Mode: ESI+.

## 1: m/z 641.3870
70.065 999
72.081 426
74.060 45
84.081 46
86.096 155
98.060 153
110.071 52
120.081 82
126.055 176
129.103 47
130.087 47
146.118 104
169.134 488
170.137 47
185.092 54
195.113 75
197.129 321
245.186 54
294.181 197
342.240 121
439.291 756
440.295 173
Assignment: Ion C30H53N6O9+, likely [M+H]+ of C30H52N6O9; structure open. Class: Polypeptides. Estimated probability 0.80. RT 183 s.
Peak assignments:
  70.065 = C4H8N+
  72.081 = C4H10N+
  74.060 = C3H8NO+
  84.081 = C5H10N+
  86.096 = C5H12N+
  98.060 = C5H8NO+
  110.071 = C5H8N3+
  120.081 = C8H10N+
  126.055 = C6H8NO2+
  129.103 = C6H13N2O+
  130.087 = C6H12NO2+
  146.118 = C7H16NO2+
  169.134 = C9H17N2O+
  185.092 = C8H13N2O3+
  195.113 = C10H15N2O2+
  197.129 = C10H17N2O2+
  245.186 = C12H25N2O3+
  294.181 = C15H24N3O3+
  342.240 = C17H32N3O4+

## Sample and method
Species: Homo sapiens
Acquired on: Q Exactive
Preparation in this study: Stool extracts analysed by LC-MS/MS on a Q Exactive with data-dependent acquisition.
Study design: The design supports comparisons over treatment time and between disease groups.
Clinical group: Crohn's disease
Material: feces
Time: week 2
Dataset: Untargeted Metabolomics Samples UCSD
